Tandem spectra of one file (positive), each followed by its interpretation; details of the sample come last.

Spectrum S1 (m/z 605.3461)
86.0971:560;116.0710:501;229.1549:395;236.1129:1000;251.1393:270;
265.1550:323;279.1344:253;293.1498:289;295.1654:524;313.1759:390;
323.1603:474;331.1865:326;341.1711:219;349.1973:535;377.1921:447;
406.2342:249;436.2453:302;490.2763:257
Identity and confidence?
Small ions: 116.0710 C5H10NO2+, 86.0971 C5H12N+. Often a marker: 86.0971 (leucine or isoleucine immonium); isomers are possible. RT 232 s.

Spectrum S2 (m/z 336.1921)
84.0814:268 [C5H10N+];86.0971:1000 [C5H12N+];120.0811:398 [C8H10N+];143.1180:50 [C7H15N2O+];166.0864:283 [C9H12NO2+];
171.1130:157 [C8H15N2O2+];177.1023:270 [C10H13N2O+];205.0975:52 [C11H13N2O2+];207.1131:44 [C11H15N2O2+];223.1078:202 [C11H15N2O3+];
290.1865:206 [C16H24N3O2+ loss of CH2O2];336.1900:185 [C17H26N3O4+ (precursor)]
Annotation?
[M+H]+ of C17H25N3O4; a weak lead is Ile-Gly-Phe, CCC(C)C(N)C(=O)NCC(=O)NC(Cc1ccccc1)C(=O)O or something close to it. Likely class: Polypeptides. Confidence 0.58. RT 235 s.
Ranked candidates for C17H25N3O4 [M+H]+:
58% Ile-Gly-Phe, CCC(C)C(N)C(=O)NCC(=O)NC(Cc1ccccc1)C(=O)O
15% Leu-Gly-Phe, CC(C)CC(N)C(=O)NCC(=O)NC(Cc1ccccc1)C(=O)O
27% something else

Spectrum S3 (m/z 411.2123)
86.0970:69 [C5H12N+];120.0811:385 [C8H10N+];130.0654:54 [C9H8N+];164.1072:58 [C10H14NO+];171.0806:125 [C12H11O+];
172.1122:50 [C12H14N+];198.0916:312 [C13H12NO+];200.1074:102 [C13H14NO+];210.1132:59 [C11H16NO3+];216.1020:59 [C13H14NO2+];
234.1126:245 [C13H16NO3+];279.1708:92 [C15H23N2O3+];289.1547:101 [C16H21N2O3+];311.1758:109 [C19H23N2O2+];329.1855:82 [C19H25N2O3+ loss of CH6O4];
357.1812:1000 [C20H25N2O4+ loss of 3 H2O];375.1921:93 [C20H27N2O5+ loss of 2 H2O];393.2000:99
Annotation?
Ion C20H31N2O7+, likely [M+H]+ of C20H30N2O7; structure open. Confidence 0.78. RT 236 s.

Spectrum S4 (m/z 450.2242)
86.0971:183 [C5H12N+];130.0654:108 [C9H8N+];164.1072:366 [C10H14NO+];166.1229:81 [C10H16NO+];182.1179:89 [C10H16NO2+];
188.0708:213 [C11H10NO2+];200.1283:526 [C10H18NO3+];205.0974:102 [C11H13N2O2+];209.1288:106 [C11H17N2O2+];210.0918:275 [C14H12NO+];
228.1020:93 [C14H14NO2+];283.1075:265;318.1815:76 [C17H24N3O3+];378.1813:130 [C22H24N3O3+ loss of H8O4];396.1921:1000 [C22H26N3O4+ loss of 3 H2O];
414.2025:166 [C22H28N3O5+ loss of 2 H2O];432.2140:94 [C22H30N3O6+ loss of H2O];450.2209:84 [C22H32N3O7+ (precursor)]
What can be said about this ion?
Ion C22H32N3O7+, likely [M+H]+ of C22H31N3O7; structure open. Confidence 0.78. RT 237 s.

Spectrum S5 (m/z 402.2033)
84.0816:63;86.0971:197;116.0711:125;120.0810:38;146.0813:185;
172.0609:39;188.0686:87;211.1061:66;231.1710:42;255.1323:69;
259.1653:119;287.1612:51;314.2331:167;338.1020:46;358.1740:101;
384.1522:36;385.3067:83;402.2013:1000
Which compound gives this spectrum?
Small ions: 146.0813 C6H12NO3+, 120.0810 C8H10N+, 116.0711 C5H10NO2+, 86.0971 C5H12N+, 84.0816 C5H10N+. Often a marker: 120.0810 (phenylalanine immonium), 86.0971 (leucine or isoleucine immonium), 84.0816 (lysine or pipecolate immonium); isomers are possible. RT 238 s.

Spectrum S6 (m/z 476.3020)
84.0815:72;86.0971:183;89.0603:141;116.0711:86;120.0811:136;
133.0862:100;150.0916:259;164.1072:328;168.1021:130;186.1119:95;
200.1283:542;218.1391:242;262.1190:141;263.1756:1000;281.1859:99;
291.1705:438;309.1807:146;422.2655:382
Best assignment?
Small ions: 164.1072 C10H14NO+, 150.0916 C9H12NO+, 133.0862 C6H13O3+, 120.0811 C8H10N+, 116.0711 C5H10NO2+, 89.0603 C4H9O2+, 86.0971 C5H12N+, 84.0815 C5H10N+. Often a marker: 86.0971 (leucine or isoleucine immonium); isomers are possible. RT 238 s.

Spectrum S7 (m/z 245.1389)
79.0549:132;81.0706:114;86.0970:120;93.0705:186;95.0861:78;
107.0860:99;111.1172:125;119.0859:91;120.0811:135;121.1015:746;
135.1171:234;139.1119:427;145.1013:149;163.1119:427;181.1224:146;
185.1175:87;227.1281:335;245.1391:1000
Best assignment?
Mass differences fit H2O to 227.1281, C2H4O2 to 185.1175, CH2O2 + H2O to 181.1224. Small ions: 139.1119 C9H15O+, 135.1171 C10H15+, 121.1015 C9H13+, 120.0811 C8H10N+, 111.1172 C8H15+, 107.0860 C8H11+, 95.0861 C7H11+, 93.0705 C7H9+, 86.0970 C5H12N+, 81.0706 C6H9+, 79.0549 C6H7+. Often a marker: 120.0811 (phenylalanine immonium), 86.0970 (leucine or isoleucine immonium); isomers are possible. RT 239 s.

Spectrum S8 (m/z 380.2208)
84.0815:42 [C5H10N+];86.0971:974 [C5H12N+];101.0713:50 [C4H9N2O+];116.0709:46 [C5H10NO2+];120.0812:214 [C8H10N+];
142.1229:301 [C8H16NO+];144.0809:113 [C10H10N+];152.1071:66 [C9H14NO+];166.0864:339 [C9H12NO2+];169.1339:41 [C9H17N2O+];
187.1444:1000 [C9H19N2O2+];215.1393:559 [C10H19N2O3+];221.1285:68 [C12H17N2O2+];249.1241:61 [C13H17N2O3+];267.1342:405 [C13H19N2O4+];
362.2054:50
Which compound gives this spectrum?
[M+H]+ of C19H29N3O5; a weak lead is Ile-Thr-Phe, CCC(C)C(N)C(=O)NC(C(=O)NC(Cc1ccccc1)C(=O)O)C(C)O or something close to it. Confidence 0.56. RT 239 s.
Ranked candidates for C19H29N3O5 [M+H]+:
56% Ile-Thr-Phe, CCC(C)C(N)C(=O)NC(C(=O)NC(Cc1ccccc1)C(=O)O)C(C)O
8% Leu-Thr-Phe, CC(C)CC(N)C(=O)NC(C(=O)NC(Cc1ccccc1)C(=O)O)C(C)O
36% something else

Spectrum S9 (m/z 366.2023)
86.0970:221 [C5H12N+];87.0559:64 [C3H7N2O+];120.0811:92 [C8H10N+];128.1073:68 [C7H14NO+];166.0864:84 [C9H12NO2+];
173.1286:1000 [C8H17N2O2+];201.1235:168 [C9H17N2O3+];253.1160:118;366.1982:170
What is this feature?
[M+H]+ of C18H27N3O5; a weak lead is Ser-Leu-Phe, CC(C)CC(NC(=O)C(N)CO)C(=O)NC(Cc1ccccc1)C(=O)O or something close to it. Confidence 0.53. RT 242 s.
Ranked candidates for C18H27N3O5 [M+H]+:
26% Ser-Leu-Phe, CC(C)CC(NC(=O)C(N)CO)C(=O)NC(Cc1ccccc1)C(=O)O
7% Ser-Ile-Phe, CCC(C)C(NC(=O)C(N)CO)C(=O)NC(Cc1ccccc1)C(=O)O
67% something else

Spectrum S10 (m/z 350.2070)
86.0971:732 [C5H12N+];120.0811:145 [C8H10N+];157.1337:1000 [C8H17N2O+];166.0864:122 [C9H12NO2+];179.1545:44 [C11H19N2+];
185.1287:233 [C9H17N2O2+];306.2538:55;350.2044:43 [C18H28N3O4+ (precursor)]
What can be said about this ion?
[M+H]+ of C18H27N3O4; probably Ile-Ala-Phe, CCC(C)C(N)C(=O)NC(C)C(=O)NC(Cc1ccccc1)C(=O)O or a near isomer. Confidence 0.71. RT 242 s.
Ranked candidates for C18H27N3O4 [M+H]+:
71% Ile-Ala-Phe, CCC(C)C(N)C(=O)NC(C)C(=O)NC(Cc1ccccc1)C(=O)O
6% Leu-Ala-Phe, CC(C)CC(N)C(=O)NC(C)C(=O)NC(Cc1ccccc1)C(=O)O
23% something else

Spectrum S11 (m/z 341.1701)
86.0971:108 [C5H12N+];112.0761:1000 [C6H10NO+];112.1123:47 [C7H14N+];114.0917:271 [C6H12NO+];130.0865:48 [C6H12NO2+];
138.0915:175 [C8H12NO+];140.0707:160 [C7H10NO2+];154.0863:64 [C8H12NO2+];158.1176:69 [C8H16NO2+];182.0814:604 [C9H12NO3+];
183.0766:55 [C8H11N2O3+];210.0762:506 [C10H12NO4+];225.1599:108 [C12H21N2O2+];227.1028:53 [C10H15N2O4+];251.1391:268 [C13H19N2O3+ loss of C3H6O3];
271.1653:59 [C13H23N2O4+ loss of C3H2O2];295.1654:497 [C15H23N2O4+ loss of CH2O2];341.1673:490
Identity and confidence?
Tentative composition C16H25N2O6+. Confidence 0.89. RT 246 s.

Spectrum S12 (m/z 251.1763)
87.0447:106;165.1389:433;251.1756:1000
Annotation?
Ranked ion formulas (unconfirmed): C14H23N2O2+ (score 0.53, explains 88%). If right, neutral C14H22N2O2, [M+H]+. Assuming C14H23N2O2+: peaks explained: 165.1389 C10H17N2+, 87.0447 C4H7O2+. RT 248 s.

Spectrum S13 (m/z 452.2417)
86.0971:241 [C5H12N+];100.0763:406 [C5H10NO+];146.0814:1000 [C6H12NO3+];213.1599:48 [C11H21N2O2+];241.1548:61 [C12H21N2O3+];
259.1656:619 [C12H23N2O4+];287.1608:82 [C13H23N2O5+]
Best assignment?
Ion C22H34N3O7+, likely [M+H]+ of C22H33N3O7; structure open. Confidence 0.90. RT 252 s.

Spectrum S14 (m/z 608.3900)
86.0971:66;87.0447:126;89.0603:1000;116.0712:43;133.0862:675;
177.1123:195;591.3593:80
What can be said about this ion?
Small ions: 133.0862 C6H13O3+, 89.0603 C4H9O2+, 87.0447 C4H7O2+, 86.0971 C5H12N+. Often a marker: 133.0862 (polyethylene glycol unit), 89.0603 (polyethylene glycol unit); isomers are possible. Ranked ion formulas (unconfirmed): C32H54N3O8+ (score 0.33, explains 95%). RT 252 s.

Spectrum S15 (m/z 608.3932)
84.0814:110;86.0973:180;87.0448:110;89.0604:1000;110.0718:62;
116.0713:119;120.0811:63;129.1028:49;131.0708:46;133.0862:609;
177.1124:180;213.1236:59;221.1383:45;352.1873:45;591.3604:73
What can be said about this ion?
Small ions: 133.0862 C6H13O3+, 120.0811 C8H10N+, 116.0713 C5H10NO2+, 89.0604 C4H9O2+, 87.0448 C4H7O2+, 86.0973 C5H12N+, 84.0814 C5H10N+. Often a marker: 133.0862 (polyethylene glycol unit), 89.0604 (polyethylene glycol unit), 86.0973 (leucine or isoleucine immonium); isomers are possible. RT 254 s.

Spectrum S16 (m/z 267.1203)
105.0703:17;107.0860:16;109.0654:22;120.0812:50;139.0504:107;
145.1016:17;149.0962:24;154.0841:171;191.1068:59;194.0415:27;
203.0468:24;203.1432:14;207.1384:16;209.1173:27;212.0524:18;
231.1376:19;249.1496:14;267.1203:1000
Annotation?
Small ions: 120.0812 C8H10N+, 109.0654 C7H9O+, 107.0860 C8H11+, 105.0703 C8H9+. Often a marker: 120.0812 (phenylalanine immonium); isomers are possible. RT 255 s.

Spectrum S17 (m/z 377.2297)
86.0971:255 [C5H12N+];96.0450:100 [C5H6NO+];164.1072:331 [C10H14NO+];166.1229:132 [C10H16NO+];182.1178:100 [C10H16NO2+];
200.1284:498 [C10H18NO3+];210.1126:115;218.1389:53 [C10H20NO4+];245.1864:55 [C12H25N2O3+];255.1705:77 [C13H23N2O3+];
257.1045:41;277.1917:56 [C16H25N2O2+];295.2019:76 [C16H27N2O3+ loss of CH6O4];323.1969:1000 [C17H27N2O4+ loss of 3 H2O];341.2076:92 [C17H29N2O5+ loss of 2 H2O];
359.2190:123 [C17H31N2O6+ loss of H2O];360.1197:102
What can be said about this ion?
Ion C17H33N2O7+, likely [M+H]+ of C17H32N2O7; structure open. Confidence 0.87. RT 256 s.

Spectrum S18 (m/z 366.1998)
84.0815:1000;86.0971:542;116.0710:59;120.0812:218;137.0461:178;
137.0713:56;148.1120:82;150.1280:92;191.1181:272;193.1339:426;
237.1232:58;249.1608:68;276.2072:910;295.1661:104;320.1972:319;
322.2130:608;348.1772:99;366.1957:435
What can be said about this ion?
Small ions: 150.1280 C10H16N+, 148.1120 C10H14N+, 137.0713 C7H9N2O+, 137.0461 C5H5N4O+, 120.0812 C8H10N+, 116.0710 C5H10NO2+, 86.0971 C5H12N+, 84.0815 C5H10N+. Often a marker: 120.0812 (phenylalanine immonium), 86.0971 (leucine or isoleucine immonium), 84.0815 (lysine or pipecolate immonium); isomers are possible. RT 257 s.

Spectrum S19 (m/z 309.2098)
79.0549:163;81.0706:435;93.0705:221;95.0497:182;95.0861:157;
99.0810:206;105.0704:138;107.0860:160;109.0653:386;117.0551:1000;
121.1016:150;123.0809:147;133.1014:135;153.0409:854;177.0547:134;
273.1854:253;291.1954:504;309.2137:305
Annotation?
Small ions: 133.1014 C10H13+, 121.1016 C9H13+, 109.0653 C7H9O+, 107.0860 C8H11+, 105.0704 C8H9+, 99.0810 C6H11O+, 95.0861 C7H11+, 95.0497 C6H7O+, 93.0705 C7H9+, 81.0706 C6H9+, 79.0549 C6H7+. RT 264 s.

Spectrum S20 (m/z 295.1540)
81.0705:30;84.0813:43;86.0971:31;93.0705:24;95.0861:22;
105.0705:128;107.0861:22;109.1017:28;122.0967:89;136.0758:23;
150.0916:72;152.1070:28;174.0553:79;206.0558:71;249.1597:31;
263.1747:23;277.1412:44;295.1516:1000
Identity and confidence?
Small ions: 150.0916 C9H12NO+, 136.0758 C8H10NO+, 122.0967 C8H12N+, 109.1017 C8H13+, 107.0861 C8H11+, 105.0705 C8H9+, 95.0861 C7H11+, 93.0705 C7H9+, 86.0971 C5H12N+, 84.0813 C5H10N+, 81.0705 C6H9+. Often a marker: 136.0758 (tyrosine immonium), 86.0971 (leucine or isoleucine immonium), 84.0813 (lysine or pipecolate immonium); isomers are possible. RT 265 s.

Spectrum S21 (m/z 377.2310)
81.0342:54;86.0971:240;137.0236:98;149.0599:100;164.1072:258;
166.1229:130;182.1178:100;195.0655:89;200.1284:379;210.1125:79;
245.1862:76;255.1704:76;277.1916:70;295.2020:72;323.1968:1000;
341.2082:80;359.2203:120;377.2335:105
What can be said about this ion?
Mass differences fit H2O to 359.2203. Small ions: 166.1229 C10H16NO+, 164.1072 C10H14NO+, 86.0971 C5H12N+, 81.0342 C5H5O+. Often a marker: 86.0971 (leucine or isoleucine immonium); isomers are possible. RT 268 s.

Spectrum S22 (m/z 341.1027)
81.0706:143 [C6H9+];83.0498:121 [C5H7O+];93.0705:134 [C7H9+];95.0862:118 [C7H11+];105.0705:86 [C8H9+];
107.0860:86 [C8H11+];109.1017:135;121.1014:102;123.1172:295;135.1169:132;
165.0661:126;166.0694:117;224.0921:135;237.0913:410 [C16H13O2+];265.0862:1000 [C17H13O3+ loss of C2H4O3];
291.0656:173 [C18H11O4+ loss of CH6O2];297.1125:388 [C18H17O4+ loss of CO2];323.0919:325 [C19H15O5+ loss of H2O]
Identity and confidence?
Ion C19H17O6+, likely [M+H]+ of C19H16O6; structure open. Confidence 0.87. RT 268 s.

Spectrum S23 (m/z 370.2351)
86.0971:137 [C5H12N+];103.0396:577 [C4H7O3+];116.0711:1000 [C5H10NO2+];128.1073:134 [C7H14NO+];156.1022:75 [C8H14NO2+];
215.1394:112 [C10H19N2O3+];255.1707:117 [C13H23N2O3+]
Annotation?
Ion C18H32N3O5+, likely [M+H]+ of C18H31N3O5; structure open. This ion alone may not settle the call. Confidence 0.90. RT 273 s.

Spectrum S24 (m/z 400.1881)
84.0815:1000 [C5H10N+];86.0971:515 [C5H12N+];89.0606:186;95.0865:86 [C7H11+];116.0709:150 [C5H10NO2+];
133.0862:499;182.0969:243 [C13H12N+];225.1028:179 [C14H13N2O+];226.0871:116 [C14H12NO2+];227.1188:140 [C14H15N2O+];
310.1913:553 [C19H24N3O+ loss of C2H2O4];318.2086:102;336.1719:112 [C20H22N3O2+ loss of CH2O2 + H2O];354.1818:406 [C20H24N3O3+ loss of CH2O2];356.1970:347 [C20H26N3O3+ loss of CO2];
364.2121:118;382.1776:154 [C21H24N3O4+ loss of H2O];382.2242:116
What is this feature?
Tentative composition C21H26N3O5+. Confidence 0.78. RT 278 s.

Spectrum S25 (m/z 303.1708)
124.0760:204 [C7H10NO+];144.1021:69 [C7H14NO2+];144.1385:86 [C8H18NO+];174.0527:213;180.1021:1000 [C10H14NO2+];
303.1693:96 [C17H23N2O3+ (precursor)]
Identity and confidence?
Ion C17H23N2O3+, likely [M+H]+ of C17H22N2O3; structure open. A better scan would help confirm this. Confidence 0.87. RT 279 s.

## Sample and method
Species: Mus musculus
MS platform: Q Exactive
Study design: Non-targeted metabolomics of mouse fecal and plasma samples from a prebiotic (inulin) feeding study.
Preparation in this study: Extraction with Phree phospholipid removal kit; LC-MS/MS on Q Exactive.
Treatment: inulin prebiotic
Extract: Phree phospholipid removal kit
Material: feces
Data set: Plasma and Fecal Samples
Repository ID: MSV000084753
